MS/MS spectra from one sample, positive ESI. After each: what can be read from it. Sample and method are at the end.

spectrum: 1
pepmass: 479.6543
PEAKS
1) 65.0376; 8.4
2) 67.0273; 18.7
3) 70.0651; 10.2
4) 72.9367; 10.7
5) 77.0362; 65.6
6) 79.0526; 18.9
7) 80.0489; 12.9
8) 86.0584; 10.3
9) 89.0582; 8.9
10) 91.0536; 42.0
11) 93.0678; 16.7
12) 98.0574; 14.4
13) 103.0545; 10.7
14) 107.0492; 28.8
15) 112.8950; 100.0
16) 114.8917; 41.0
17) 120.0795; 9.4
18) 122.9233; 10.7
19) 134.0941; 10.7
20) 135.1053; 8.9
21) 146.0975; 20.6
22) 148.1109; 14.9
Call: Low-mass fragments fit 107.0492 C7H7O+, 103.0545 C8H7+, 70.0651 C4H8N+. No confident formula. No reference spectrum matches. Observed at 3.9 min.

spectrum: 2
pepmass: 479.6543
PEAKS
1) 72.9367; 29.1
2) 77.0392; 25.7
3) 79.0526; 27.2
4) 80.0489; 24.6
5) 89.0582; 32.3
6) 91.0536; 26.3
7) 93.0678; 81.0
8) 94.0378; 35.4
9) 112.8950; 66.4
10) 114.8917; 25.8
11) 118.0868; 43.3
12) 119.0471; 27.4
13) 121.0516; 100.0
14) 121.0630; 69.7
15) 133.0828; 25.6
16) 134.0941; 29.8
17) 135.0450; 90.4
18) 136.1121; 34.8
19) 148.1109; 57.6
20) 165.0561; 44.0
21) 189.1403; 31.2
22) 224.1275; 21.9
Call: Low-mass fragments fit 136.1121 C9H14N+, 118.0868 C5H12NO2+. No confident formula. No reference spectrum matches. Observed at 3.9 min.

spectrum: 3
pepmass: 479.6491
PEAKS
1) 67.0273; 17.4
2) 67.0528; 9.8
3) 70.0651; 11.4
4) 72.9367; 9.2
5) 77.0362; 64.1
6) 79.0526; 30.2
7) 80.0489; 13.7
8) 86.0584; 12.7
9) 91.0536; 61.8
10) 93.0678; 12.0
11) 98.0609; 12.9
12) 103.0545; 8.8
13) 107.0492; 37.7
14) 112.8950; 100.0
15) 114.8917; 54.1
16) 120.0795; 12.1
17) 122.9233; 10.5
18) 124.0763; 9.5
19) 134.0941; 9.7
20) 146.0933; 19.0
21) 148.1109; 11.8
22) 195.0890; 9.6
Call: Low-mass fragments fit 107.0492 C7H7O+, 103.0545 C8H7+, 70.0651 C4H8N+. No confident formula. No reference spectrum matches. Observed at 3.9 min.

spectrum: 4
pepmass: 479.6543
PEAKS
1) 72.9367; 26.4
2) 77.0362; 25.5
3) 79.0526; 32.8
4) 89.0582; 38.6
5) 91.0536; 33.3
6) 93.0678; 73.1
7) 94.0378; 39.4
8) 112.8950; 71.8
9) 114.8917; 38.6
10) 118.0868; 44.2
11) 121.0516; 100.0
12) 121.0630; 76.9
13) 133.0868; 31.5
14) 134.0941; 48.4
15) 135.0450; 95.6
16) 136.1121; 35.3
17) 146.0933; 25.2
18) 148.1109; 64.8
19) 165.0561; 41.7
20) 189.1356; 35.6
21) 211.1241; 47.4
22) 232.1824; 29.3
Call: Low-mass fragments fit 136.1121 C9H14N+, 118.0868 C5H12NO2+. No confident formula. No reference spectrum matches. Observed at 3.9 min.

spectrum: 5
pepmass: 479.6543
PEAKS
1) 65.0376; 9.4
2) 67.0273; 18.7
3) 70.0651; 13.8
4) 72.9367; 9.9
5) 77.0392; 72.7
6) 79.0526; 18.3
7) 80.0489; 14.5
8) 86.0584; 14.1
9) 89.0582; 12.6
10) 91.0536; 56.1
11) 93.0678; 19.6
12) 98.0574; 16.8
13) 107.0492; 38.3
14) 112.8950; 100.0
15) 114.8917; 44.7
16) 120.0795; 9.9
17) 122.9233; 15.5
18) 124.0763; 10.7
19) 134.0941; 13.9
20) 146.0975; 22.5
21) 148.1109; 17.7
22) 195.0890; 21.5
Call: Low-mass fragments fit 107.0492 C7H7O+, 70.0651 C4H8N+. No confident formula. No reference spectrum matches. Observed at 3.9 min.

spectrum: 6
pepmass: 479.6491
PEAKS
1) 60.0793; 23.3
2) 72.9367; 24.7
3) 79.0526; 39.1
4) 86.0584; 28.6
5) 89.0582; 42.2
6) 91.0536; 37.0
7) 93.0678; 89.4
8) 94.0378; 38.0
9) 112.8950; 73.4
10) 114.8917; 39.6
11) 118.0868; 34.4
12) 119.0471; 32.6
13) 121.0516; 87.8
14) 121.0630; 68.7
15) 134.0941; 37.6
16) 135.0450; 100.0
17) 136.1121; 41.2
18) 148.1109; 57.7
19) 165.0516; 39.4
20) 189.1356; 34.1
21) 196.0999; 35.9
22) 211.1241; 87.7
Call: Low-mass fragments fit 136.1121 C9H14N+, 118.0868 C5H12NO2+. No confident formula. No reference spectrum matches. Observed at 3.9 min.

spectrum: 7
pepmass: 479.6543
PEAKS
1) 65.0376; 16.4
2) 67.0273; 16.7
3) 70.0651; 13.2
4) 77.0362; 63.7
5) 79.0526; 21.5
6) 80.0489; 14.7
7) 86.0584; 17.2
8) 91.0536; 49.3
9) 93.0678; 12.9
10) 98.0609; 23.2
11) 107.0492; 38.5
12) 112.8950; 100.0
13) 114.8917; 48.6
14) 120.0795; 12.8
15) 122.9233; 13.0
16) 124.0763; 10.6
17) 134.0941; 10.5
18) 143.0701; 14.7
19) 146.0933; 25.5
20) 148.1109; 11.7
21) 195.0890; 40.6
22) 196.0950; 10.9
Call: Low-mass fragments fit 143.0701 C7H11O3+, 107.0492 C7H7O+, 70.0651 C4H8N+. No confident formula. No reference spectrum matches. Observed at 3.9 min.

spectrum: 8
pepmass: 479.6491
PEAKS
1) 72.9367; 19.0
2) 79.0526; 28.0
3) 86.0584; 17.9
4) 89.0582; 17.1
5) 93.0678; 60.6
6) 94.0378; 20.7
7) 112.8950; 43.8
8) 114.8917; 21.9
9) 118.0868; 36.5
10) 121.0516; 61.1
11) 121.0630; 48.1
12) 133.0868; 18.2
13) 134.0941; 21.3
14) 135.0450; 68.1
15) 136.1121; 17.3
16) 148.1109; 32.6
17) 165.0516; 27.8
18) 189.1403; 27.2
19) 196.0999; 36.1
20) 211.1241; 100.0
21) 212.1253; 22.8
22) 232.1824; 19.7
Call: Low-mass fragments fit 136.1121 C9H14N+, 118.0868 C5H12NO2+. No confident formula. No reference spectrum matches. Observed at 3.9 min.

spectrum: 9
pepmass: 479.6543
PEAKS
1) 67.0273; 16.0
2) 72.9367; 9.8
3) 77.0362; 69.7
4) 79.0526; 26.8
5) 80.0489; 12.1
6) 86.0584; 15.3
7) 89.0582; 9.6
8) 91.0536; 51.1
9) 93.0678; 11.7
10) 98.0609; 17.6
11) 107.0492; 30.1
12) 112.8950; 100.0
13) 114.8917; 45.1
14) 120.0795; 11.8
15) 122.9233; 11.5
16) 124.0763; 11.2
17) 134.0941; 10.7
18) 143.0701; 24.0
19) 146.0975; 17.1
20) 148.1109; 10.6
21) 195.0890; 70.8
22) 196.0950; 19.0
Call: Low-mass fragments fit 143.0701 C7H11O3+, 107.0492 C7H7O+. No confident formula. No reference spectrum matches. Observed at 3.9 min.

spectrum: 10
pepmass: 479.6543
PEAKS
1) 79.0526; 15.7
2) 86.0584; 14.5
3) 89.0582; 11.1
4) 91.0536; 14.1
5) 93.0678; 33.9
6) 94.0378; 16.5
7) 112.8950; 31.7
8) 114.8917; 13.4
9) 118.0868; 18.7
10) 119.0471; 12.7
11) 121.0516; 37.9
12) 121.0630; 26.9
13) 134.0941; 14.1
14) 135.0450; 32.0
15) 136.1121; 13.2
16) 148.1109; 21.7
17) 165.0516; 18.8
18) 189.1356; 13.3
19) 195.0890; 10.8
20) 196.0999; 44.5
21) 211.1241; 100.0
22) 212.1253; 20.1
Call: Low-mass fragments fit 136.1121 C9H14N+, 118.0868 C5H12NO2+. No confident formula. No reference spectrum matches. Observed at 4.0 min.

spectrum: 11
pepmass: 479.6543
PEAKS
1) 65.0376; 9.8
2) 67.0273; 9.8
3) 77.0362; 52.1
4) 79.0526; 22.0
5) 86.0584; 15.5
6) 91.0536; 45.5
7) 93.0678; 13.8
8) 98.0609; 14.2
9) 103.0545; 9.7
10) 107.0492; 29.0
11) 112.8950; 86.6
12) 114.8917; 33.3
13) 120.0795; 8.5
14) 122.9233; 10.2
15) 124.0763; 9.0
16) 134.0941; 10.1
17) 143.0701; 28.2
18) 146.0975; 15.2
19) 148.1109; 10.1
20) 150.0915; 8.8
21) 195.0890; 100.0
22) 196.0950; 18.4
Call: Low-mass fragments fit 150.0915 C9H12NO+, 143.0701 C7H11O3+, 107.0492 C7H7O+, 103.0545 C8H7+. No confident formula. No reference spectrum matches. Observed at 4.0 min.

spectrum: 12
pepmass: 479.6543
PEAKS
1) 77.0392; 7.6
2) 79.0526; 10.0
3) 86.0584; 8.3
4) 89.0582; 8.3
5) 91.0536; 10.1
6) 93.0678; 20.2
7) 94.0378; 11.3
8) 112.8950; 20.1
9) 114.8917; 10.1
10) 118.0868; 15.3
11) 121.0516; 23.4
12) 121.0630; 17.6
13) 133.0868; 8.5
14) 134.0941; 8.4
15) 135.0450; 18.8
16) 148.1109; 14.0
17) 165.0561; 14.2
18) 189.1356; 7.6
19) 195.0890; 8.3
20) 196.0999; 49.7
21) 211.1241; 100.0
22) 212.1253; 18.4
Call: Low-mass fragments fit 118.0868 C5H12NO2+. No confident formula. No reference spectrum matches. Observed at 4.0 min.

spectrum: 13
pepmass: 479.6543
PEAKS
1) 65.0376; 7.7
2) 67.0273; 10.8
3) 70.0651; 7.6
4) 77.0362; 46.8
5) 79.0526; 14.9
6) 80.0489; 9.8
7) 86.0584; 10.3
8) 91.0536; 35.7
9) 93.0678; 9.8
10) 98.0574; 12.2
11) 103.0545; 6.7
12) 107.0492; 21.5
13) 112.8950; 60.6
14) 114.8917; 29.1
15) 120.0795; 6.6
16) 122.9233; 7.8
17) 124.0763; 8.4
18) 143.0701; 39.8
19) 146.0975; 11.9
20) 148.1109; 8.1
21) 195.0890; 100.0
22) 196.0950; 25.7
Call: Low-mass fragments fit 143.0701 C7H11O3+, 107.0492 C7H7O+, 103.0545 C8H7+, 70.0651 C4H8N+. No confident formula. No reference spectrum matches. Observed at 4.0 min.

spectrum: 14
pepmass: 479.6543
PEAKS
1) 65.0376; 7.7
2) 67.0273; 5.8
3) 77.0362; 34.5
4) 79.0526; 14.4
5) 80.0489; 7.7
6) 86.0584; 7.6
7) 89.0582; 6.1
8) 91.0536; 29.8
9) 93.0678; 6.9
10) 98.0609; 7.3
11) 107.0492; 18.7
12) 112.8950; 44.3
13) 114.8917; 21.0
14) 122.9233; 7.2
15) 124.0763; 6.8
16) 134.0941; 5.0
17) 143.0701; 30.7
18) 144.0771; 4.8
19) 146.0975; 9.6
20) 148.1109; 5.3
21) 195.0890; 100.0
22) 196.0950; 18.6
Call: Low-mass fragments fit 143.0701 C7H11O3+, 107.0492 C7H7O+. No confident formula. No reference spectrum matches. Observed at 4.0 min.

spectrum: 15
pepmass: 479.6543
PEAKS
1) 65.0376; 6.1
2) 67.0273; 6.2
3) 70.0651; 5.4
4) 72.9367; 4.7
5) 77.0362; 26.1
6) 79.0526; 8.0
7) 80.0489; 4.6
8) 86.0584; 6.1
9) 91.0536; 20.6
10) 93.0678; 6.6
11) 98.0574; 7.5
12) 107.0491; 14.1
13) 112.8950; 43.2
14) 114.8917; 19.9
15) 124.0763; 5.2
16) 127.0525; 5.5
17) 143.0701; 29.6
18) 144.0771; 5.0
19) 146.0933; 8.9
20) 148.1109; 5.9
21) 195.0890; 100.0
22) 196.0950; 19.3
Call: Low-mass fragments fit 144.0771 C5H10N3O2+, 143.0701 C7H11O3+, 107.0491 C7H7O+, 70.0651 C4H8N+. No confident formula. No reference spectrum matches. Observed at 4.0 min.

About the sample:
Run type: blank
Method: in-house method, reversed-phase LC-HRMS
